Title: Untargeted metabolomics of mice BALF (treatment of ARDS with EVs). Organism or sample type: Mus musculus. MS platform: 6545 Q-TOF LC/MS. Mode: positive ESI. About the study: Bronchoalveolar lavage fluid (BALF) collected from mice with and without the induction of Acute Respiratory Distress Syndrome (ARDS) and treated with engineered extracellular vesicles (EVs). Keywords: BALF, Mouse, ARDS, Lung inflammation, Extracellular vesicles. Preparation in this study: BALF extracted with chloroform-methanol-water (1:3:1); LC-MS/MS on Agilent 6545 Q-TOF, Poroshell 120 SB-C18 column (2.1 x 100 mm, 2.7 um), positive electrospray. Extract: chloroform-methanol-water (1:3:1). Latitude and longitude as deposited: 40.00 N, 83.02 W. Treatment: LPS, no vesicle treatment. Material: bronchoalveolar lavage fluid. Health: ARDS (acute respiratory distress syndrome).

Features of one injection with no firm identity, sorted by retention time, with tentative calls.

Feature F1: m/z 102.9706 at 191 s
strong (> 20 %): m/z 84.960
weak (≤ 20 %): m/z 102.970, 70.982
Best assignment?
Reads as inorganic or metal-containing ion. This scan alone may not settle the call. Estimated probability 0.64.

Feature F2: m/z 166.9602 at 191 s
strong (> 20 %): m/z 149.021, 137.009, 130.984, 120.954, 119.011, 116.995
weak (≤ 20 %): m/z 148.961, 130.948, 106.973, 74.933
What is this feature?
Losses from the precursor: HCl to 130.984, CH2O2 to 120.954.

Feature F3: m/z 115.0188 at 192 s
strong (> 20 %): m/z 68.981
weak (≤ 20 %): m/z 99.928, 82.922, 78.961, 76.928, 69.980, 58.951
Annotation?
Reads as inorganic or metal-containing ion. Estimated probability 0.80.

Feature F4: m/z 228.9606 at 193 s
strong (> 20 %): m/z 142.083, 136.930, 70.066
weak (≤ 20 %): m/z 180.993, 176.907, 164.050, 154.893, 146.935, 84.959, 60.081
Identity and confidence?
Unknown.

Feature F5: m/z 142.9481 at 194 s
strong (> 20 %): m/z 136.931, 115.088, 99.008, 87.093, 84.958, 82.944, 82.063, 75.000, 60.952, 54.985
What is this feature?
Unknown.

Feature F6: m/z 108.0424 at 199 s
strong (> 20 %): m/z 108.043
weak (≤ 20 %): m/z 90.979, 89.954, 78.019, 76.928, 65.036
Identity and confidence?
Best ion formula, uncertain: C4H7NNaO+.

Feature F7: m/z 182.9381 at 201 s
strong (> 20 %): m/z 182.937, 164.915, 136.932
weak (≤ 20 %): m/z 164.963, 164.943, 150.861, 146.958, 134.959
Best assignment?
Reads as inorganic or metal-containing ion. Estimated probability 0.80.

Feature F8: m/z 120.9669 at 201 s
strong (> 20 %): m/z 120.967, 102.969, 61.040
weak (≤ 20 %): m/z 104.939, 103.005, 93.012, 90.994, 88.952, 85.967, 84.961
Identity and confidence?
Reads as inorganic or metal-containing ion. Estimated probability 0.80.

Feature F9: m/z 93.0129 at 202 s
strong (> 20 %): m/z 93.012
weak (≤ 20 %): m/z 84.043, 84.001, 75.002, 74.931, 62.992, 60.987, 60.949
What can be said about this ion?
Losses from the precursor: H2O to 75.002, CH4O to 60.987.

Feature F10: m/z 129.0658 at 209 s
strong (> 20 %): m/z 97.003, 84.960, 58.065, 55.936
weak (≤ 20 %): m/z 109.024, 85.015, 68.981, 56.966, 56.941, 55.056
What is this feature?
C5H9N2O2+; most likely C5H8N2O2 as [M+H]+. No structure assigned. Much of the strong signal is not assigned to this ion.

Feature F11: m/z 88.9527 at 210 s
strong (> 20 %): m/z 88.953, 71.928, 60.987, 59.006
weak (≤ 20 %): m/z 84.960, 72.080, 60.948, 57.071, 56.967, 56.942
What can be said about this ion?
Reads as inorganic or metal-containing ion. Estimated probability 0.80.

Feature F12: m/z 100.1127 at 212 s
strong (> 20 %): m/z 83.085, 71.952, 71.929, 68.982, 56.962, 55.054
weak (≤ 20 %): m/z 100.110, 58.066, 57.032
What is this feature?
Ion formula C6H14N+; adduct and structure open. Much of the strong signal is not assigned to this ion.

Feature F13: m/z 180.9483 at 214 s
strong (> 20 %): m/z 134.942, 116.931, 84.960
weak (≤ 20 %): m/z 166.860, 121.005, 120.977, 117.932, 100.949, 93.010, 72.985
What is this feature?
Reads as inorganic or metal-containing ion. Estimated probability 0.80.

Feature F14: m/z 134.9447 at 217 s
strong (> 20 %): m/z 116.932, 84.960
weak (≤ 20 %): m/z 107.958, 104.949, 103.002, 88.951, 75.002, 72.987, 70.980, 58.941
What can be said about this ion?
Reads as inorganic or metal-containing ion. Estimated probability 0.80.

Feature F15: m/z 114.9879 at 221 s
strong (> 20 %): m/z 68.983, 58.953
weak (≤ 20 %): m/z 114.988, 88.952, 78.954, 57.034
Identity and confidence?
Reads as inorganic or metal-containing ion. Estimated probability 0.80.
